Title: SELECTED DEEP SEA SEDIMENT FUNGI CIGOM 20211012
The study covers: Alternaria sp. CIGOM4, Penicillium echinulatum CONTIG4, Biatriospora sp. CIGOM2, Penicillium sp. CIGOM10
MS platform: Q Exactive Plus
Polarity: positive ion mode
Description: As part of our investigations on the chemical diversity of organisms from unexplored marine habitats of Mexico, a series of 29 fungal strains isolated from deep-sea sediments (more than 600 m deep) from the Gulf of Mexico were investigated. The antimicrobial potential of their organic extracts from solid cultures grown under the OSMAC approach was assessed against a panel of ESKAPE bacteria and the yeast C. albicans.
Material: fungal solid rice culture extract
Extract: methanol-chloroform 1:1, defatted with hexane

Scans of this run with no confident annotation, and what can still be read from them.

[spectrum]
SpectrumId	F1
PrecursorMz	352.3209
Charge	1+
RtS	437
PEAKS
1) 57.070, 354 (C4H9+)
2) 67.054, 387 (C5H7+)
3) 69.070, 151 (C5H9+)
4) 81.070, 883 (C6H9+)
5) 83.086, 222 (C6H11+)
6) 95.086, 999 (C7H11+)
7) 97.101, 193 (C7H13+)
8) 109.101, 829 (C8H13+)
9) 121.101, 136 (C9H13+)
10) 123.117, 520 (C9H15+)
11) 127.112, 383 (C8H15O+)
12) 137.133, 181 (C10H17+)
13) 216.066, 169
14) 335.294, 448 (C22H39O2+ (NH3 lost))
Call: A weak lead: FA 22:3, C22H38O2, [M+NH4]+. Confidence 0.50.

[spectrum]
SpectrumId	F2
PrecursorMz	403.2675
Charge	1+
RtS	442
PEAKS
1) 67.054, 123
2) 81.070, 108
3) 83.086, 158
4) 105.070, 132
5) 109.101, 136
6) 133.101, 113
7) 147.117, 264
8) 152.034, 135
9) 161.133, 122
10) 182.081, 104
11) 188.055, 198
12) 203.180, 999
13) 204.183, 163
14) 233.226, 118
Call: Likely formula C24H35NO4 ([M+H]+, ion C24H36NO4+). The selected precursor is its M+1 isotope peak. Confidence 0.81.

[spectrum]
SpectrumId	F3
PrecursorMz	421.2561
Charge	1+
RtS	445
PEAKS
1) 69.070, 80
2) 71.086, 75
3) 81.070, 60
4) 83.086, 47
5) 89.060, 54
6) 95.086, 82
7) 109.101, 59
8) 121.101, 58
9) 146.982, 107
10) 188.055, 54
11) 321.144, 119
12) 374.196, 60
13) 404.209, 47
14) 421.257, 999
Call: By mass alone: 121.101 C9H13+, 109.101 C8H13+, 95.086 C7H11+, 89.060 C4H9O2+, 83.086 C6H11+, 81.070 C6H9+, 71.086 C5H11+, 69.070 C5H9+. Commonly read as 89.060 (polyethylene glycol unit), though other structures fit. No confident formula. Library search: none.

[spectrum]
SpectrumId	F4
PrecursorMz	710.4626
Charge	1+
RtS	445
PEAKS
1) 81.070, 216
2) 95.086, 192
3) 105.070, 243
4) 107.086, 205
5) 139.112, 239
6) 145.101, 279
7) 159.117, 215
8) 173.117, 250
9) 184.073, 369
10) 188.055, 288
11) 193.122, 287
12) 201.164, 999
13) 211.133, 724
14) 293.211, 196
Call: Tentative formulas, best first: C42H64NO8+ 0.71. If right, neutral C42H63NO8, [M+H]+. If C42H64NO8+: fragment formulas: 293.211 C18H29O3+, 211.133 C12H19O3+, 201.164 C15H21+, 193.122 C12H17O2+, 188.055 C7H10NO5+, 173.117 C9H17O3+, 145.101 C11H13+, 139.112 C9H15O+, 107.086 C8H11+, 105.070 C8H9+, 95.086 C7H11+, 81.070 C6H9+. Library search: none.

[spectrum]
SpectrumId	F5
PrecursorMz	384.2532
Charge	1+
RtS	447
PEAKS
1) 81.070, 414 (C6H9+)
2) 95.086, 418 (C7H11+)
3) 98.024, 430 (C4H4NO2+)
4) 109.101, 461 (C8H13+)
5) 120.066, 358 (C4H10NO3+)
6) 145.101, 332 (C11H13+)
7) 159.117, 323
8) 173.133, 354 (C13H17+)
9) 241.195, 453 (C18H25+)
10) 302.175, 456 (C18H24NO3+ (C6H10 lost))
11) 314.175, 472 (C19H24NO3+ (C5H10 lost))
12) 340.228, 391 (C22H30NO2+ (C2H4O lost))
13) 382.238, 513
14) 384.254, 999 (precursor)
Call: Likely formula C24H33NO3 ([M+H]+, ion C24H34NO3+). Confidence 0.84.

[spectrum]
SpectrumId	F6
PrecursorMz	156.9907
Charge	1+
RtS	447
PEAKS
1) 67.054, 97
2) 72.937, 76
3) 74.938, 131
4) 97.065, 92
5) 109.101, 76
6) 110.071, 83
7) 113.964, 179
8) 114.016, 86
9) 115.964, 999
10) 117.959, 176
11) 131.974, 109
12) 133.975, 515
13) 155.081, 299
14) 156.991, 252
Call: No confident formula. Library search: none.

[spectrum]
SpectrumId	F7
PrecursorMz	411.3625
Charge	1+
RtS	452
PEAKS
1) 57.070, 232 (C4H9+)
2) 69.070, 514 (C5H9+)
3) 71.086, 212 (C5H11+)
4) 81.070, 218 (C6H9+)
5) 83.086, 999 (C6H11+)
6) 95.086, 190 (C7H11+)
7) 97.065, 325 (C6H9O+)
8) 97.101, 166 (C7H13+)
9) 107.086, 137 (C8H11+)
10) 109.065, 239 (C7H9O+)
11) 109.101, 141 (C8H13+)
12) 267.174, 217
13) 376.318, 922
14) 411.366, 302 (precursor)
Call: Best ion formula, uncertain: C29H47O+. Confidence 0.57.
Structure candidates for C29H46O [M+H]+, most likely first: 4alpha-methyl-5alpha-ergosta-8,14,24(28)-trien-3beta-ol, C=C(CCC(C)C1CC=C2C3=C(CCC21C)C1(C)CCC(O)C(C)C1CC3)C(C)C, p=0.14; CC(=CCC(C)C1CC1C)C1CCC2C3CC=C4CC(O)CCC4(C)C3CCC12C, p=0.10; CCCC(C)=CCCC(C)C1CC=C2C3=C(CCC21C)C1(C)CCC(O)CC1CC3, p=0.10; not listed, p=0.66

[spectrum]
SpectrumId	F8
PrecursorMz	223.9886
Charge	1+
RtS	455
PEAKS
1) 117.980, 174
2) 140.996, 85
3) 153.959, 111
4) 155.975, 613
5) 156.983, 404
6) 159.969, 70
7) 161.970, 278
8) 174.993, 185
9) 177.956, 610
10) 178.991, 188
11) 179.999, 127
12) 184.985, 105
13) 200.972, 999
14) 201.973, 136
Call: Likely inorganic or metal-containing ion. Confidence 0.80.

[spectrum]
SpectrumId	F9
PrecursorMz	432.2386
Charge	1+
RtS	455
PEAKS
1) 74.060, 472 (C3H8NO+)
2) 102.055, 999 (C4H8NO2+)
3) 105.070, 424 (C8H9+)
4) 120.066, 862 (C4H10NO3+)
5) 152.034, 493 (C7H6NO3+)
6) 161.132, 496
7) 170.045, 444 (C7H8NO4+)
8) 173.132, 444 (C13H17+)
9) 188.055, 585 (C7H10NO5+)
10) 227.179, 593 (C17H23+)
11) 267.175, 395 (C19H23O+)
12) 317.209, 690
13) 334.094, 528
14) 430.322, 414
Call: Best ion formula, uncertain: C24H34NO6+. Confidence 0.61.

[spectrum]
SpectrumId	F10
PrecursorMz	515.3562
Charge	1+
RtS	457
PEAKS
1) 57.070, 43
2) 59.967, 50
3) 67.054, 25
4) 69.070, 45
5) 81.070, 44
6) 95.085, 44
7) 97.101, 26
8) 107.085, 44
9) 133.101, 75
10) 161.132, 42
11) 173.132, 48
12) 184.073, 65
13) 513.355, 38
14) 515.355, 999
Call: By mass alone: 173.132 C13H17+, 133.101 C10H13+, 107.085 C8H11+, 97.101 C7H13+, 95.085 C7H11+, 81.070 C6H9+, 69.070 C5H9+, 67.054 C5H7+, 57.070 C4H9+. No confident formula. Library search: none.

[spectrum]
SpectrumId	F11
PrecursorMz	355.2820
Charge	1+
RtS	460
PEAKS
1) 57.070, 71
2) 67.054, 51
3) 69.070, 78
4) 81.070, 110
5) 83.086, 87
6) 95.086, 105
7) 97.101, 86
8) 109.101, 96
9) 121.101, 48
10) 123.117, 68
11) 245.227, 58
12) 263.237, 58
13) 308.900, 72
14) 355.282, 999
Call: By mass alone: 123.117 C9H15+, 121.101 C9H13+, 109.101 C8H13+, 97.101 C7H13+, 95.086 C7H11+, 83.086 C6H11+, 81.070 C6H9+, 69.070 C5H9+, 67.054 C5H7+, 57.070 C4H9+. No confident formula. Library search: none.

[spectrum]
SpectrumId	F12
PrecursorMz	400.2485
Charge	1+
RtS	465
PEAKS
1) 81.070, 188 (C6H9+)
2) 84.044, 226 (C4H6NO+)
3) 95.086, 171 (C7H11+)
4) 105.070, 265 (C8H9+)
5) 107.086, 270 (C8H11+)
6) 145.101, 344 (C11H13+)
7) 152.034, 388 (C7H6NO3+)
8) 159.117, 184
9) 178.086, 230 (C10H12NO2+)
10) 188.055, 522
11) 196.097, 543 (C10H14NO3+)
12) 201.164, 999 (C15H21+)
13) 202.168, 223
14) 229.195, 211 (C17H25+ (*C1(C)C(C=CC=CC)C=CC2CC(C)CCC21))
Call: [M+H]+ of C24H33NO4, probably Altersetin, CC=CC=CC1C=CC2CC(C)CCC2C1(C)C(O)=C1C(=O)NC(C(C)O)C1=O. Likely class: Pyrrolines. Confidence 0.79.
Structure candidates for C24H33NO4 [M+H]+, most likely first: Altersetin, CC=CC=CC1C=CC2CC(C)CCC2C1(C)C(O)=C1C(=O)NC(C(C)O)C1=O, p=0.79; CC=CC=CC1C=CC2CC(C)CCC2C1(C)C(O)=C1C(=O)C(CO)N(C)C1=O, p=0.10; not listed, p=0.11

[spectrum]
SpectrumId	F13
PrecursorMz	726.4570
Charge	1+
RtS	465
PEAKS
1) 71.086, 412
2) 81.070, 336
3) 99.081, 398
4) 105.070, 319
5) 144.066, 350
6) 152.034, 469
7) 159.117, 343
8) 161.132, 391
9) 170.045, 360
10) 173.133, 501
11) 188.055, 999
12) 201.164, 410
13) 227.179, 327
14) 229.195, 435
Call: Tentative formulas, best first: C42H64NO9+ 0.63. If right, neutral C42H63NO9, [M+H]+. If C42H64NO9+: fragments: 229.195 C17H25+, 227.179 C17H23+, 201.164 C15H21+, 188.055 C7H10NO5+, 173.133 C13H17+, 170.045 C7H8NO4+, 152.034 C7H6NO3+, 144.066 C6H10NO3+, 105.070 C8H9+, 99.081 C6H11O+, 81.070 C6H9+, 71.086 C5H11+. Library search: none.

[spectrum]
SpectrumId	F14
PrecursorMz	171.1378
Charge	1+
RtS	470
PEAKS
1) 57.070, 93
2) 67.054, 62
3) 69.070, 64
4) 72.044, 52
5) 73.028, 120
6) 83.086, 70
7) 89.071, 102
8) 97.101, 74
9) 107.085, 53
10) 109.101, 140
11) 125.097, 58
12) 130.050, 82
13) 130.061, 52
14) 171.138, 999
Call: Precursor loses C2H6O to 125.097. By mass alone: 125.097 C8H13O+, 109.101 C8H13+, 97.101 C7H13+, 83.086 C6H11+, 73.028 C3H5O2+, 69.070 C5H9+, 67.054 C5H7+, 57.070 C4H9+. No confident formula. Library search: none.

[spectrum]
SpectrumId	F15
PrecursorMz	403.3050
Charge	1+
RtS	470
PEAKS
1) 57.070, 170 (C4H9+)
2) 69.070, 81 (C5H9+)
3) 81.070, 65 (C6H9+)
4) 83.086, 59 (C6H11+)
5) 95.086, 64 (C7H11+)
6) 105.070, 62 (C8H9+)
7) 109.101, 73 (C8H13+)
8) 149.023, 90
9) 152.034, 64
10) 171.138, 999 (C10H19O2+)
11) 172.141, 100
12) 188.055, 82
13) 202.167, 63
14) 283.264, 62 (C18H35O2+)
Call: Likely Triethylene glycol bis(2-ethylhexanoate), CCCCC(CC)C(=O)OCCOCCOCCOC(=O)C(CC)CCCC or a close isomer (C22H42O6, [M+H]+). Confidence 0.76.
Structure candidates for C22H42O6 [M+H]+, most likely first: Triethylene glycol bis(2-ethylhexanoate), CCCCC(CC)C(=O)OCCOCCOCCOC(=O)C(CC)CCCC, p=0.22; 2-[2-(2-octanoyloxyethoxy)ethoxy]ethyl octanoate, CCCCCCCC(=O)OCCOCCOCCOC(=O)CCCCCCC, p=0.05; Span 40, CCCCCCCCCCCCCCCC(=O)OCC(O)C1OCC(O)C1O, p=0.04; not listed, p=0.69

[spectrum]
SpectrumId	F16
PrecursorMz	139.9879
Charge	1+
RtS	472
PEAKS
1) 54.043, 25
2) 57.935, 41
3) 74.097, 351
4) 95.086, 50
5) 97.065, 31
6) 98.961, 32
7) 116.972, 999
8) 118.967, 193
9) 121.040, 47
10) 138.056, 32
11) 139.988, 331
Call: Likely inorganic or metal-containing ion. Confidence 0.80.

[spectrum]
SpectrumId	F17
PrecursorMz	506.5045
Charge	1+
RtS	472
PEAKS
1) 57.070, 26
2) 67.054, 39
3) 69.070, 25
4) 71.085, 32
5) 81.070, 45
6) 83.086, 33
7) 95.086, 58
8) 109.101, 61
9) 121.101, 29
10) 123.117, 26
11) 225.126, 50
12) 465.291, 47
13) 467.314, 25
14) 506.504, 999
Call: By mass alone: 123.117 C9H15+, 121.101 C9H13+, 109.101 C8H13+, 95.086 C7H11+, 83.086 C6H11+, 81.070 C6H9+, 71.085 C5H11+, 69.070 C5H9+, 67.054 C5H7+, 57.070 C4H9+. Tentative formulas, best first: C32H64N3O+ 0.18. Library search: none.

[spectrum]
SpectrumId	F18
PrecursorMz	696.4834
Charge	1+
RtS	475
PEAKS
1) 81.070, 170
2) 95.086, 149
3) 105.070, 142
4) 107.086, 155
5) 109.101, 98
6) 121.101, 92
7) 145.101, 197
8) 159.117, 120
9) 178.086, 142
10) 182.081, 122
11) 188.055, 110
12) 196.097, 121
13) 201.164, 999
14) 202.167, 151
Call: Tentative formulas, best first: C42H66NO7+ 0.74. If C42H66NO7+: fragments: 201.164 C15H21+, 196.097 C10H14NO3+, 188.055 C7H10NO5+, 182.081 C9H12NO3+, 178.086 C10H12NO2+, 145.101 C11H13+, 121.101 C9H13+, 109.101 C8H13+, 107.086 C8H11+, 105.070 C8H9+, 95.086 C7H11+, 81.070 C6H9+. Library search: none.

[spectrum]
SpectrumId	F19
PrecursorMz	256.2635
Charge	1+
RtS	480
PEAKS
1) 57.070, 78 (C4H9+)
2) 58.065, 56 (C3H8N+)
3) 59.887, 41
4) 60.045, 73 (C2H6NO+)
5) 69.070, 54 (C5H9+)
6) 71.086, 67 (C5H11+)
7) 76.076, 42 (C3H10NO+)
8) 81.070, 46 (C6H9+)
9) 83.086, 55 (C6H11+)
10) 85.101, 33 (C6H13+)
11) 95.086, 68 (C7H11+)
12) 109.101, 34 (C8H13+)
13) 190.001, 37
14) 256.263, 999 (precursor)
Call: Best ion formula, uncertain: C16H34NO+. The call may need more than this one scan. Confidence 0.78.
Structure candidates for C16H34NO [M]+, most likely first: CCCCCCCCCC(=O)CCC[N+](C)(C)C (in silico), p=0.14; not listed, p=0.86

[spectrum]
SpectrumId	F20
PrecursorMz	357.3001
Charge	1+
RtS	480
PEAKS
1) 57.070, 367 (C4H9+)
2) 67.054, 353 (C5H7+)
3) 69.070, 551 (C5H9+)
4) 81.070, 656 (C6H9+)
5) 83.086, 759 (C6H11+)
6) 95.086, 825 (C7H11+)
7) 97.101, 562 (C7H13+)
8) 109.101, 569 (C8H13+)
9) 121.101, 999 (C9H13+)
10) 135.117, 896 (C10H15+)
11) 149.133, 408 (C11H17+)
12) 247.242, 661 (C18H31+)
13) 265.252, 543 (C18H33O+ (C3H8O3 lost))
14) 339.289, 455 (C21H39O3+ (H2O lost))
Call: A weak lead: MG 18:1, C21H40O4, [M+H]+. Confidence 0.51.

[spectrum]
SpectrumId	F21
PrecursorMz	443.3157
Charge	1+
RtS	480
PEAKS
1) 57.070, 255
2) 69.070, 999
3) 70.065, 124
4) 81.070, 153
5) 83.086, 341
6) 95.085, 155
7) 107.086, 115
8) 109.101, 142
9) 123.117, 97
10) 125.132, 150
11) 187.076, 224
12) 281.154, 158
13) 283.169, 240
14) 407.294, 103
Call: Precursor loses 2 H2O to 407.294. By mass alone: 125.132 C9H17+, 123.117 C9H15+, 109.101 C8H13+, 107.086 C8H11+, 95.085 C7H11+, 83.086 C6H11+, 81.070 C6H9+, 70.065 C4H8N+, 69.070 C5H9+, 57.070 C4H9+. No confident formula. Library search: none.

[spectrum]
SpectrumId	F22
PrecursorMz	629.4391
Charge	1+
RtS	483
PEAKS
1) 59.050, 187 (C3H7O+)
2) 117.091, 55 (C6H13O2+)
3) 195.100, 47 (C9H16NaO3+)
4) 317.209, 211 (C18H30NaO3+)
5) 319.224, 221 (C18H32NaO3+)
6) 333.204, 244 (C18H30NaO4+)
7) 334.206, 54
8) 335.219, 999 (C18H32NaO4+)
9) 336.223, 149
10) 337.233, 49
11) 345.251, 79
12) 627.420, 58
13) 627.509, 124
14) 629.439, 940 (precursor)
Call: Likely formula C36H62O7 ([M+Na]+, ion C36H62NaO7+). Confidence 0.73.

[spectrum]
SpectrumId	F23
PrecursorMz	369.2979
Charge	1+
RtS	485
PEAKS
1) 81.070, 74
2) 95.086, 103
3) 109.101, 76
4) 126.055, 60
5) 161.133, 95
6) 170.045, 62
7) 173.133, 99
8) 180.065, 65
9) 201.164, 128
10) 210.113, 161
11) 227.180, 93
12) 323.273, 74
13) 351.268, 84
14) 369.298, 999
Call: By mass alone: 126.055 C6H8NO2+, 109.101 C8H13+, 95.086 C7H11+, 81.070 C6H9+. No confident formula. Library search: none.

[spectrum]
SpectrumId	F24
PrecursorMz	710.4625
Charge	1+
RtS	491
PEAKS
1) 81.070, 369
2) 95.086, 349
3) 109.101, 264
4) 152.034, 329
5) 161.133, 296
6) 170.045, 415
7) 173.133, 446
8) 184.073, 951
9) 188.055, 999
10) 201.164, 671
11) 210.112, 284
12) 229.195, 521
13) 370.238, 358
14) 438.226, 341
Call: Tentative formulas, best first: C42H64NO8+ 0.69. If right, neutral C42H63NO8, [M+H]+. If C42H64NO8+: fragments: 370.238 C23H32NO3+, 229.195 C17H25+, 210.112 C11H16NO3+, 201.164 C15H21+, 188.055 C7H10NO5+, 173.133 C13H17+, 170.045 C7H8NO4+, 152.034 C7H6NO3+, 109.101 C8H13+, 95.086 C7H11+, 81.070 C6H9+. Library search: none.

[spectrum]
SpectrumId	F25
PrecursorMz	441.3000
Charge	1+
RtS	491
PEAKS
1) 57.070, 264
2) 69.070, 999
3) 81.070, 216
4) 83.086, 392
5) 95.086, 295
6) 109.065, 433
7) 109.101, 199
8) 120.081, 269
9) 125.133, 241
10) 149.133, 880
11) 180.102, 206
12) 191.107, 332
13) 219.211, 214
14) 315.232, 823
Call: By mass alone: 149.133 C11H17+, 125.133 C9H17+, 120.081 C8H10N+, 109.101 C8H13+, 109.065 C7H9O+, 95.086 C7H11+, 83.086 C6H11+, 81.070 C6H9+, 69.070 C5H9+, 57.070 C4H9+. Commonly read as 120.081 (phenylalanine immonium), though other structures fit. No confident formula. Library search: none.

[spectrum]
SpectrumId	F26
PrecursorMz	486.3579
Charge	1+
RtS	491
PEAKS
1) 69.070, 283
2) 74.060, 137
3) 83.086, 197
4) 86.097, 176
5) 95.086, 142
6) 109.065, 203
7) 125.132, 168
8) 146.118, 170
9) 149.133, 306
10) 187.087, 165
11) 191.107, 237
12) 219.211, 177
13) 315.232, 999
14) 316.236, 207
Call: Tentative formulas, best first: C30H48NO4+ 0.80. If C30H48NO4+: assigned ions: 315.232 C21H31O2+, 219.211 C16H27+, 191.107 C12H15O2+, 149.133 C11H17+, 146.118 C7H16NO2+, 125.132 C9H17+, 109.065 C7H9O+, 95.086 C7H11+, 86.097 C5H12N+, 83.086 C6H11+, 74.060 C3H8NO+, 69.070 C5H9+. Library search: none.

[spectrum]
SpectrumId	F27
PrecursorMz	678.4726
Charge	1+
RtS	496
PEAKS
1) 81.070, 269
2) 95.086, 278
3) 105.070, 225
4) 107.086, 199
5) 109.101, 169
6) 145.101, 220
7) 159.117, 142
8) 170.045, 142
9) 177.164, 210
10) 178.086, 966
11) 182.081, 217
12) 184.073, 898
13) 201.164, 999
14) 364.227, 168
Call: Tentative formulas, best first: C42H64NO6+ 0.65. If C42H64NO6+: peaks explained: 364.227 C24H30NO2+, 201.164 C15H21+, 182.081 C9H12NO3+, 178.086 C10H12NO2+, 177.164 C13H21+, 170.045 C7H8NO4+, 145.101 C11H13+, 109.101 C8H13+, 107.086 C8H11+, 105.070 C8H9+, 95.086 C7H11+, 81.070 C6H9+. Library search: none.

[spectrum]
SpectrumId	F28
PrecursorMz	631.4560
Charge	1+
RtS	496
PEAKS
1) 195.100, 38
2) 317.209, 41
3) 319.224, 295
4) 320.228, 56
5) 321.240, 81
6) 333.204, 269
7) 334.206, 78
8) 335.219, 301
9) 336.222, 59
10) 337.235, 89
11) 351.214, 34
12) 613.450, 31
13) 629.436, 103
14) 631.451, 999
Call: No confident formula. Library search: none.

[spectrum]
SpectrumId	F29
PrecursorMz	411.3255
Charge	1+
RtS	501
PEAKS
1) 69.070, 484 (C5H9+)
2) 81.070, 139 (C6H9+)
3) 83.086, 156 (C6H11+)
4) 95.086, 169 (C7H11+)
5) 107.086, 133 (C8H11+)
6) 109.101, 129 (C8H13+)
7) 164.071, 357
8) 173.096, 330 (C12H13O+)
9) 175.112, 262 (C12H15O+)
10) 177.164, 144 (C13H21+)
11) 191.107, 999 (C12H15O2+)
12) 201.164, 258 (C15H21+)
13) 208.097, 297
14) 393.315, 320 (C28H41O+ (H2O lost))
Call: Likely formula C28H42O2 ([M+H]+, ion C28H43O2+). Likely class: Steroids and steroid derivatives. Confidence 0.81.
Structure candidates, most likely first: C=C(CCC(C)C1CCC2C3=C(CCC21C)C1(C)CCC(O)CC1=CC3=O)C(C)C as [M+H]+ (in silico), p=0.12; Ergosterol peroxide, CC(C)C(C)C=CC(C)C1CCC2C1(C)CCC1C23C=CC2(CC(O)CCC12C)OO3 as [M+H-H2O]+, p=0.03; not listed, p=0.85
